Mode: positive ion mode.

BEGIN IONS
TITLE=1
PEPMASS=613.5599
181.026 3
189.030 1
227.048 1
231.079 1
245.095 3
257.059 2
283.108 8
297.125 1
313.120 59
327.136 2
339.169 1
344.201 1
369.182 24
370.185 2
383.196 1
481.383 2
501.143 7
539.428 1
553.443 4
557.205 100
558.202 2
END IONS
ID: Tentative composition C38H74N2NaO2+. Another ion of the same compound would help confirm this. Retention time: 25.0 min.

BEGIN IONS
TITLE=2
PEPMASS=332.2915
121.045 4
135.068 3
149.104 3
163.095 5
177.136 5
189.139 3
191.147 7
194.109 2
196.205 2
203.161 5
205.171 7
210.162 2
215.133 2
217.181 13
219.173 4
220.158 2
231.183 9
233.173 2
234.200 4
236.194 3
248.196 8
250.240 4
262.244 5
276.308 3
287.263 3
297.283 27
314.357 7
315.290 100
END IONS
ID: Tentative composition C22H38NO+. This scan alone may not settle the call. Retention time: 25.1 min.

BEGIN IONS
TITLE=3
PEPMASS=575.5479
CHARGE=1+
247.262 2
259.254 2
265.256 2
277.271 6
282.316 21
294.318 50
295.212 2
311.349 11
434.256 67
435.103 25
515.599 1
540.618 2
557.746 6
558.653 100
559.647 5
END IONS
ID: Composition C37H71N2O2+; not identified further. This scan alone may not settle the call. Much of the strong signal is not assigned to this ion. Retention time: 24.5 min.

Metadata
Organism: Homo sapiens
Mass spectrometer: LTQ Orbitrap Velos
Time: 18 hours
Treatment: MERS-CoV delta35 mutant infection
Material: Calu-3 2B4 cells
Method: lipidomics, positive mode
Project: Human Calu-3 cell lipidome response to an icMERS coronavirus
